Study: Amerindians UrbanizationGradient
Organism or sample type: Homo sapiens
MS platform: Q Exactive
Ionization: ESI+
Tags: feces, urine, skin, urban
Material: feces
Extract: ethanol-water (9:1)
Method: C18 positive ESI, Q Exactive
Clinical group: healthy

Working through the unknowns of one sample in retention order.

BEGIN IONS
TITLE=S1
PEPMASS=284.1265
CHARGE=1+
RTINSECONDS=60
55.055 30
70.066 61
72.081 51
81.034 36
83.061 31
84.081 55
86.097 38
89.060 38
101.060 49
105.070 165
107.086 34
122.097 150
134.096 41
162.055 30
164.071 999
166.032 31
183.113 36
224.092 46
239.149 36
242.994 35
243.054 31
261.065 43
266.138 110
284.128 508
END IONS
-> Tentative composition C17H18NO3+. Estimated probability 0.81.
Structure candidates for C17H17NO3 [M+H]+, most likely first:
  Oc1ccc2c(c1)CC1c3cc(O)c(O)cc3CCN1C2 4%
  Oc1cc2c(cc1O)C1Cc3cccc(O)c3CN1CC2 4%
  Oc1ccc2c(c1)CN1CCc3cc(O)c(O)cc3C1C2 (in silico) 3%
  something else 89%

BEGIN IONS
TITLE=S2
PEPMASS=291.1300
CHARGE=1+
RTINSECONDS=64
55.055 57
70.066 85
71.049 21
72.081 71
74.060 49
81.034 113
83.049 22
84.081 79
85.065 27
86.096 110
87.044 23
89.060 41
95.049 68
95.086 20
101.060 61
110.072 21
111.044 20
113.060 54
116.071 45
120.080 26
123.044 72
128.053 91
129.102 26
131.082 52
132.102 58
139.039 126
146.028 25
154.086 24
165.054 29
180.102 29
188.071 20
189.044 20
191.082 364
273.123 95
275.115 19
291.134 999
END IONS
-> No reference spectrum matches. Formula: undetermined. Low-mass fragments fit 86.096 C5H12N+, 81.034 C5H5O+, 70.066 C4H8N+. Commonly read as 86.096 (leucine or isoleucine immonium), 70.066 (proline immonium), though other structures fit.

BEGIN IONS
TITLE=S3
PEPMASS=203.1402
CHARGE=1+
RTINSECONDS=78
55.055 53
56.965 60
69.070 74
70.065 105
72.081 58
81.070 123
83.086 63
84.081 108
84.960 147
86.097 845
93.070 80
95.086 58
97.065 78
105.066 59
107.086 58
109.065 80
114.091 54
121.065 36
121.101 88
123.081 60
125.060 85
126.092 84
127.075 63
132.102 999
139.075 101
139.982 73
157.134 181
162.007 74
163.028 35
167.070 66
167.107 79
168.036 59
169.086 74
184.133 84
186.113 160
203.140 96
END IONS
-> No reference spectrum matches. Formula: undetermined. Neutral losses: CH2O2 to 157.134. Low-mass fragments fit 157.134 C8H17N2O+, 132.102 C6H14NO2+, 86.097 C5H12N+. Commonly read as 86.097 (leucine or isoleucine immonium), though other structures fit.

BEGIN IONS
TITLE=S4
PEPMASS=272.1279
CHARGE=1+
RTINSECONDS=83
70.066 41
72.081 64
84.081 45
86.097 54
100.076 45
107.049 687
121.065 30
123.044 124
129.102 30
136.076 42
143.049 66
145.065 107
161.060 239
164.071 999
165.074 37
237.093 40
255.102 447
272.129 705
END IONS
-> Likely Higenamine, Oc1ccc(CC2NCCc3cc(O)c(O)cc32)cc1 or a close isomer (C16H17NO3, [M+H]+). Estimated probability 0.90.
Structure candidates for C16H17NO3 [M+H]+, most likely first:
  Higenamine, Oc1ccc(CC2NCCc3cc(O)c(O)cc32)cc1 46%
  something else 54%

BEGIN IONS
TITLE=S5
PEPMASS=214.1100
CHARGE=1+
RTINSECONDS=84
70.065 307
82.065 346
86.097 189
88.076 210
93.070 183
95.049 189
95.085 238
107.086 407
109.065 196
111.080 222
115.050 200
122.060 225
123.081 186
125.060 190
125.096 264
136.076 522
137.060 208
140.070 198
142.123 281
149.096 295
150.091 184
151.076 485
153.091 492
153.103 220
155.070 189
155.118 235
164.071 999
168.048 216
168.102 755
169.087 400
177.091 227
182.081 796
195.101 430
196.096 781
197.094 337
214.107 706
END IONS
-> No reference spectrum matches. Formula: undetermined. Low-mass fragments fit 169.087 C9H13O3+, 107.086 C8H11+, 82.065 C5H8N+.

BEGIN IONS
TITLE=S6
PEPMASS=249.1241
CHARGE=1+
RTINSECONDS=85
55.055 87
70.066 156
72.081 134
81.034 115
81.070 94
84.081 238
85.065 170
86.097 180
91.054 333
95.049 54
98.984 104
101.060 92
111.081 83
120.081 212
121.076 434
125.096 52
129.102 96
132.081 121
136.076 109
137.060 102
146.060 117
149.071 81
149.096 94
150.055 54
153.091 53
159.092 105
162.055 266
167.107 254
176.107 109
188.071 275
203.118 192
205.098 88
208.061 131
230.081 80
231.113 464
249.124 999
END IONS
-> Ion C13H17N2O3+, likely [M+H]+ of C13H16N2O3; structure open. A better scan would help confirm this. Estimated probability 0.73.

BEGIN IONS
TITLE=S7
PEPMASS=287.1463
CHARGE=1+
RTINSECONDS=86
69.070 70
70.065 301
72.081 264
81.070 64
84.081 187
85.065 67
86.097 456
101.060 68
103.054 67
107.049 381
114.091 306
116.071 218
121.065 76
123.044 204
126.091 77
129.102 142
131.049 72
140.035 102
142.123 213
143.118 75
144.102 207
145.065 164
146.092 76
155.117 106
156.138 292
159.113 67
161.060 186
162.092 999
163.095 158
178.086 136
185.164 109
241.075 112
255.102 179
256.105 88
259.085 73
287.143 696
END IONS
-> Ion C17H20NO3+, likely [M+H]+ of C17H19NO3; structure open. The selected precursor is its M+1 isotope peak. Estimated probability 0.73.

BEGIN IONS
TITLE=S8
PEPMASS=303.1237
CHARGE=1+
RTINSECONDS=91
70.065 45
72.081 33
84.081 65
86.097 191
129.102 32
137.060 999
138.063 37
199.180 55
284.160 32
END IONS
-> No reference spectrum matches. Formula: undetermined. Low-mass fragments fit 86.097 C5H12N+, 84.081 C5H10N+. Commonly read as 86.097 (leucine or isoleucine immonium), though other structures fit.

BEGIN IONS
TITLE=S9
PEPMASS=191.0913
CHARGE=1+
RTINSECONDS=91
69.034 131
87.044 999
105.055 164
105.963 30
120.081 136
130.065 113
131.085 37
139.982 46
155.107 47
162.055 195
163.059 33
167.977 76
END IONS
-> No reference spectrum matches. Formula candidates: C8H15O5+, score 0.27. Low-mass fragments fit 120.081 C8H10N+, 105.055 C4H9O3+, 87.044 C4H7O2+.

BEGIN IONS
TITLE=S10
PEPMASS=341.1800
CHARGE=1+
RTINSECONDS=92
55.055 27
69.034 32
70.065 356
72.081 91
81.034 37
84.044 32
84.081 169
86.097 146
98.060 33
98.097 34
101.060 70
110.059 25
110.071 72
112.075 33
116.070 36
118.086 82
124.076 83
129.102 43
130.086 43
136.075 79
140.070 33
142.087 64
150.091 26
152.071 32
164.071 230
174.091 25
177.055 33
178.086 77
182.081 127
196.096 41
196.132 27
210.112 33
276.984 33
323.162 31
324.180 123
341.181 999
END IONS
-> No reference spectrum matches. Formula: undetermined. Low-mass fragments fit 86.097 C5H12N+, 84.081 C5H10N+, 70.065 C4H8N+. Commonly read as 86.097 (leucine or isoleucine immonium), 84.081 (lysine or pipecolate immonium), 70.065 (proline immonium), though other structures fit.

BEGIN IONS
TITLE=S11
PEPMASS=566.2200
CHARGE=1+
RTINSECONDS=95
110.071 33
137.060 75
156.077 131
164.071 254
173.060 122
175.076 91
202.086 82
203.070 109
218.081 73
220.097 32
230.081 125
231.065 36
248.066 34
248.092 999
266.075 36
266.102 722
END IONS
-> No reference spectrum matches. Formula candidates: C22H36N3O14+, score 0.11.

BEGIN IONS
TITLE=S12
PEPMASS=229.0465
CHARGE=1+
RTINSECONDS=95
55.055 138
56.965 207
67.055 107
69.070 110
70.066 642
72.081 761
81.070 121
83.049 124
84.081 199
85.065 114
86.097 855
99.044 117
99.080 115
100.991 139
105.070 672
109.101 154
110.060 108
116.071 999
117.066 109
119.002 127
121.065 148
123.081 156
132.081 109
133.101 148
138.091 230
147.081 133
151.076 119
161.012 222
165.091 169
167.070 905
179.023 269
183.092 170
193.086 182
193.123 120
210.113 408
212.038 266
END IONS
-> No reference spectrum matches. Formula: undetermined. Low-mass fragments fit 121.065 C8H9O+, 105.070 C8H9+, 70.066 C4H8N+. Commonly read as 70.066 (proline immonium), though other structures fit.

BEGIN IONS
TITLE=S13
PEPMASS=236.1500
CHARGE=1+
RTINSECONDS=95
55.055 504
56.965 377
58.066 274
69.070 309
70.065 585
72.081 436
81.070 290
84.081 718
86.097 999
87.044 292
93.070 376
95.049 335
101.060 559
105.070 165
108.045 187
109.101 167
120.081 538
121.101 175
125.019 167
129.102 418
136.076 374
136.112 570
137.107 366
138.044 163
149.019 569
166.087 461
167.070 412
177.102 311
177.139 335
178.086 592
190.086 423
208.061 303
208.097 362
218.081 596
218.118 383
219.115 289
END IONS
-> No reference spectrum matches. Formula: undetermined. Low-mass fragments fit 86.097 C5H12N+, 84.081 C5H10N+, 70.065 C4H8N+. Commonly read as 86.097 (leucine or isoleucine immonium), 84.081 (lysine or pipecolate immonium), 70.065 (proline immonium), though other structures fit.

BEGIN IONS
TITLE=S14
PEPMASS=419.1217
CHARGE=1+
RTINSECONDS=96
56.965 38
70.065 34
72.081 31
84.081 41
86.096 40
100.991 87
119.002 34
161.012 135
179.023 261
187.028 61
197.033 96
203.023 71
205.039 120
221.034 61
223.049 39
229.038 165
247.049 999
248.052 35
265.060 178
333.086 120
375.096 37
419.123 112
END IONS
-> Likely metal adduct ion. Estimated probability 0.65.

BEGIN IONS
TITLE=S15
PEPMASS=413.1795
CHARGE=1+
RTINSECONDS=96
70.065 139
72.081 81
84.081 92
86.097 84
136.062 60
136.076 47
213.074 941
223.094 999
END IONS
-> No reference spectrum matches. Formula: undetermined. Low-mass fragments fit 86.097 C5H12N+, 84.081 C5H10N+, 70.065 C4H8N+.

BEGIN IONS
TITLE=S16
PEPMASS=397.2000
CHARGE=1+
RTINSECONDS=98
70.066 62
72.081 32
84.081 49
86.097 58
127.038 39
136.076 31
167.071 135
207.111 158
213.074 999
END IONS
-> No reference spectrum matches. Formula: undetermined. Low-mass fragments fit 86.097 C5H12N+, 70.066 C4H8N+.
